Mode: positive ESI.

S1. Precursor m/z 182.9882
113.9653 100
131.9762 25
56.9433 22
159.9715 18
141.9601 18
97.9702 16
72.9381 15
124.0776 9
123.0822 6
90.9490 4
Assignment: Reads as inorganic or metal-containing ion. (p = 0.80). Elutes at 3.5 min.

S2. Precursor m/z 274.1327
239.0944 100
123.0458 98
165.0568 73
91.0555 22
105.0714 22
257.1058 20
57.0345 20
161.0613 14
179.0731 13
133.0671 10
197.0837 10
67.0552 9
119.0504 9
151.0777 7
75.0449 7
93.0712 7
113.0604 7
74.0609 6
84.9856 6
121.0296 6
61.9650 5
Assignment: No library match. Formula: undetermined. Mass differences fit NH3 to 257.1058, H2O + NH3 to 239.0944. Low-mass fragments fit 113.0604 C6H9O2+. Elutes at 3.5 min.

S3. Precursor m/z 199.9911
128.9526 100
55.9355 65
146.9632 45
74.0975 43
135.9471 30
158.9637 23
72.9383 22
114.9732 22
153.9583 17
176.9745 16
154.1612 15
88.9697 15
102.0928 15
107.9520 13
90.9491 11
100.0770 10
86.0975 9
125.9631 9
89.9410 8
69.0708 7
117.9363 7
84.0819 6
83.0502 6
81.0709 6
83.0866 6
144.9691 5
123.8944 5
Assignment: Reads as inorganic or metal-containing ion. (p = 0.80). Elutes at 3.5 min.

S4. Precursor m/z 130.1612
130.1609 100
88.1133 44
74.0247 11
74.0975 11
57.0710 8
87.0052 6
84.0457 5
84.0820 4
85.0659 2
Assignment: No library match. Formula: undetermined. Mass differences fit C3H6 to 88.1133, C4H8 to 74.0975. Elutes at 3.6 min.

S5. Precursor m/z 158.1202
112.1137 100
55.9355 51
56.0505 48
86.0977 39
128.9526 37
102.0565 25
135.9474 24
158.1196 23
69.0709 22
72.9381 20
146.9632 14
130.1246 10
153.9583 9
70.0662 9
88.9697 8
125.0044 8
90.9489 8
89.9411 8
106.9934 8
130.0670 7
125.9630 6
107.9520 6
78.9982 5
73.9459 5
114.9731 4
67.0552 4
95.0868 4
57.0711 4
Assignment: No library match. Formula: undetermined. Mass differences fit CH2O2 to 112.1137, C4H8 to 102.0565. Elutes at 3.6 min.

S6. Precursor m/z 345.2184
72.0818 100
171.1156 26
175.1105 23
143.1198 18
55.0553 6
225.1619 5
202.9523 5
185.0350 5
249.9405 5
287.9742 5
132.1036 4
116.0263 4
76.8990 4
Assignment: Ion formula probably C20H29N2O3+. A better scan would help confirm this. Elutes at 3.6 min.

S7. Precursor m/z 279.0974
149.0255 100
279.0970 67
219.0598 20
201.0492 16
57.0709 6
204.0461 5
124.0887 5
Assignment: Ion formula probably C13H15N2O5+. This spectrum alone may not be enough to confirm it. (p = 0.64). Elutes at 3.6 min.

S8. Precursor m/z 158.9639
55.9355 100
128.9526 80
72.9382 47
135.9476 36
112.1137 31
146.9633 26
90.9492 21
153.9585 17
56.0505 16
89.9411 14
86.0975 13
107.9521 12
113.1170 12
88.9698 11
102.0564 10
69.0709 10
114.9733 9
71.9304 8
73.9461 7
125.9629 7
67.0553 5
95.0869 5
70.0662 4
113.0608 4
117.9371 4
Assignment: Reads as inorganic or metal-containing ion. (p = 0.80). Elutes at 3.6 min.

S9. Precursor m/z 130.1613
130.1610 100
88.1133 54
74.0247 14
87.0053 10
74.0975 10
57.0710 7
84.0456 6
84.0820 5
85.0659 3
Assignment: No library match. Formula: undetermined. Mass differences fit C3H6 to 88.1133, C4H8 to 74.0975. Elutes at 3.6 min.

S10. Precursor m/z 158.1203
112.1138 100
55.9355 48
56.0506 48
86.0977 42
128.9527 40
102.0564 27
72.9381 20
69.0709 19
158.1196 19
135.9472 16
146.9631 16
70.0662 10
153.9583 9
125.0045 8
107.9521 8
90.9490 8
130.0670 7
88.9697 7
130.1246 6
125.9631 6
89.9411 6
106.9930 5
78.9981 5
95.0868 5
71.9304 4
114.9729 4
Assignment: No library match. Formula: undetermined. Mass differences fit CH2O2 to 112.1138, C4H8 to 102.0564. Elutes at 3.6 min.

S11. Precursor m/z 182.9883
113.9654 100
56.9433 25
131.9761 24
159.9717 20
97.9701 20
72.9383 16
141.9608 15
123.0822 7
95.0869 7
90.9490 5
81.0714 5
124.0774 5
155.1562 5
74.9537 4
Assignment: Reads as inorganic or metal-containing ion. (p = 0.80). Elutes at 3.6 min.

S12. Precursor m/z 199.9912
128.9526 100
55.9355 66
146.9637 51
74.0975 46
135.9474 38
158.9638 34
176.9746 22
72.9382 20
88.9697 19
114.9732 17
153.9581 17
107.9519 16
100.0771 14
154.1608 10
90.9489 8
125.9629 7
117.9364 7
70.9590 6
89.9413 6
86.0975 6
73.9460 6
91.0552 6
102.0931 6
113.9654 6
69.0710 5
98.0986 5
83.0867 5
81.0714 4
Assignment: Reads as inorganic or metal-containing ion. (p = 0.80). Elutes at 3.6 min.

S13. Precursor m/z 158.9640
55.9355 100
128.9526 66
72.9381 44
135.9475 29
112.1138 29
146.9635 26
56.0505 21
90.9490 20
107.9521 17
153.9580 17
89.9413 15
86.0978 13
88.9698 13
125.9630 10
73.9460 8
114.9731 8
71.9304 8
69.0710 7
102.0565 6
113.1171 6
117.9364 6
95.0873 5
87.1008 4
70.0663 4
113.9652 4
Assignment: Reads as inorganic or metal-containing ion. (p = 0.80). Elutes at 3.6 min.

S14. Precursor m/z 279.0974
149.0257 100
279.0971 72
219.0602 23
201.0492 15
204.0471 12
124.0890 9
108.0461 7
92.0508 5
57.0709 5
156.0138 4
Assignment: Ion formula probably C13H15N2O5+. This spectrum alone may not be enough to confirm it. (p = 0.67). Elutes at 3.7 min.

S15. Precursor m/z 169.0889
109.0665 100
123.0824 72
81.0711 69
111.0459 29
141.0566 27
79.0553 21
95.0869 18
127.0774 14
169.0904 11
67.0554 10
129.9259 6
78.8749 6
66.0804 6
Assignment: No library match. Formula: undetermined. Mass differences fit C2H4 to 141.0566, C2H2O to 127.0774, CH2O2 to 123.0824, C2H4O2 to 109.0665. Elutes at 3.7 min.

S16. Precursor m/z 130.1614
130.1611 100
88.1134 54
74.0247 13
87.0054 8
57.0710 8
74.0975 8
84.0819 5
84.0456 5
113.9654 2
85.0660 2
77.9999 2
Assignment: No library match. Formula: undetermined. Mass differences fit C3H6 to 88.1134, C4H8 to 74.0975. Elutes at 3.7 min.

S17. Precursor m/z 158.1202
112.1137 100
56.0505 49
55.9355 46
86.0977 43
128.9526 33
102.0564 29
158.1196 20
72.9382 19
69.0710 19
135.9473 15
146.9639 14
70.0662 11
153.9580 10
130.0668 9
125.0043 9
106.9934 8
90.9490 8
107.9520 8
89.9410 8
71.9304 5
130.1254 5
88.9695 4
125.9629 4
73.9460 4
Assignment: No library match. Formula: undetermined. Mass differences fit CH2O2 to 112.1137, C4H8 to 102.0564. Elutes at 3.7 min.

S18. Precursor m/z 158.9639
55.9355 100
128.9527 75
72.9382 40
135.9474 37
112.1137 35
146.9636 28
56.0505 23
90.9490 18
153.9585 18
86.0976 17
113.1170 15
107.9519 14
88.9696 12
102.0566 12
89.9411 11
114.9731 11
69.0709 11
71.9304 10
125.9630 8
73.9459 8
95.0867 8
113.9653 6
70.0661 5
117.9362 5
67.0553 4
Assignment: Reads as inorganic or metal-containing ion. (p = 0.80). Elutes at 3.7 min.

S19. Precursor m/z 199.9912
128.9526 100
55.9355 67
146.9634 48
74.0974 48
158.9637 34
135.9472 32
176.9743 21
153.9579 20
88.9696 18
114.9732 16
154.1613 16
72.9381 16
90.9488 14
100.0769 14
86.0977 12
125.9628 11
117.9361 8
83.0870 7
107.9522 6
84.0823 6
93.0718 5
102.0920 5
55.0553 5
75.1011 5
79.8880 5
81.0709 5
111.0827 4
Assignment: Reads as inorganic or metal-containing ion. (p = 0.80). Elutes at 3.7 min.

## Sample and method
Organism or sample type: Mus musculus
Mass spectrometer: Q Exactive
Study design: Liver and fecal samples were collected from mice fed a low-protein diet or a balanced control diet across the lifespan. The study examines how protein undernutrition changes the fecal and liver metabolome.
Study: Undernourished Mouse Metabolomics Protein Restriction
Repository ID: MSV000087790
